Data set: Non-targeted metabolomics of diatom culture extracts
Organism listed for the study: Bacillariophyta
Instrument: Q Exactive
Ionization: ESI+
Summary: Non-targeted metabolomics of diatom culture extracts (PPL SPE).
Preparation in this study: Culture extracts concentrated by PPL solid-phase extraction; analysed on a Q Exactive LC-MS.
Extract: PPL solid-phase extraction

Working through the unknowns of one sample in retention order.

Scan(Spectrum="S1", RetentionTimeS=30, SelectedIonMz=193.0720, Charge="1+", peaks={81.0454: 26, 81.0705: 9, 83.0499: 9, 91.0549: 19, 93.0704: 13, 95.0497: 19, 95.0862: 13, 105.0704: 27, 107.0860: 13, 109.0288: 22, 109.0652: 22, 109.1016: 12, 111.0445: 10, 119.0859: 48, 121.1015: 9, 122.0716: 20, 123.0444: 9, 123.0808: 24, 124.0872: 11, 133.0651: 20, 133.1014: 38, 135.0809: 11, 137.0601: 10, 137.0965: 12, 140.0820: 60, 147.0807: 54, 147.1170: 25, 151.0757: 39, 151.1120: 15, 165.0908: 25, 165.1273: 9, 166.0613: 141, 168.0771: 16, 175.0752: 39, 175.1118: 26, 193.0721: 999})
Best ion formula, uncertain: C8H9N4O2+.

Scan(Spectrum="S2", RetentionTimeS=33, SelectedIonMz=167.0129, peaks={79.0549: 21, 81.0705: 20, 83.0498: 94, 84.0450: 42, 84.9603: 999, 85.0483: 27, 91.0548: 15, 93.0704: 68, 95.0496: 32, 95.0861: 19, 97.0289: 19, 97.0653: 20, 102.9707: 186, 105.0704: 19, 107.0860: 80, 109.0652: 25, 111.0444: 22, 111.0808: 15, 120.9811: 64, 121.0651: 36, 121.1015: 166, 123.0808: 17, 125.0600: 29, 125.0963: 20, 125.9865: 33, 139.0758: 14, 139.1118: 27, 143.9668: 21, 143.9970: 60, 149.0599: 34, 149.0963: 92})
No confident formula. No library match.

Scan(Spectrum="S3", RetentionTimeS=33, SelectedIonMz=261.1485, Charge="1+", peaks={83.0497: (140, "C5H7O+ (C11H14O2 lost)"), 95.0497: (133, "C6H7O+ (C10H14O2 lost)"), 105.0702: (95, "C8H9+ (C8H12O3 lost)"), 107.0856: (97, "C8H11+ (C8H10O3 lost)"), 109.0650: (93, "C7H9O+ (C9H12O2 lost)"), 119.0858: (140, "C9H11+ (C7H10O3 lost)"), 121.0648: (93, "C8H9O+ (C8H12O2 lost)"), 123.0803: 99, 131.0857: (102, "C10H11+ (C6H10O3 lost)"), 135.0805: 121, 137.0963: (112, "C9H13O+ (C7H8O2 lost)"), 143.0857: (98, "C11H11+ (C5H10O3 lost)"), 145.1014: 149, 149.0962: 132, 157.1010: (170, "C12H13+ (C4H8O3 lost)"), 159.0805: (187, "C11H11O+ (C5H10O2 lost)"), 159.1170: (151, "C12H15+ (C4H6O3 lost)"), 161.0959: (131, "C11H13O+ (C5H8O2 lost)"), 173.0961: (189, "C12H13O+ (C4H8O2 lost)"), 173.1322: (111, "C13H17+ (C3H4O3 lost)"), 174.1028: 956, 177.0911: (136, "C11H13O2+ (C5H8O lost)"), 183.1165: (102, "C14H15+ (C2H6O3 lost)"), 187.1116: (123, "C13H15O+ (C3H6O2 lost)"), 197.1330: (117, "C15H17+ (CH2O2 + H2O lost)"), 200.0820: 999, 201.1278: (270, "C14H17O+ (C2H4O2 lost)"), 203.1069: (245, "C13H15O2+ (C3H6O lost)"), 205.0852: (101, "C12H13O3+ (C4H8 lost)"), 215.1073: (130, "C14H15O2+ (C2H6O lost)"), 215.1429: (210, "C15H19O+ (CH2O2 lost)"), 217.1078: 342, 219.1370: 127, 237.9083: 230, 243.1367: 247, 261.1500: (807, "C16H21O3+ (precursor)")})
C16H21O3+; most likely C16H20O3 as [M+H]+. No structure assigned. (p = 0.75)
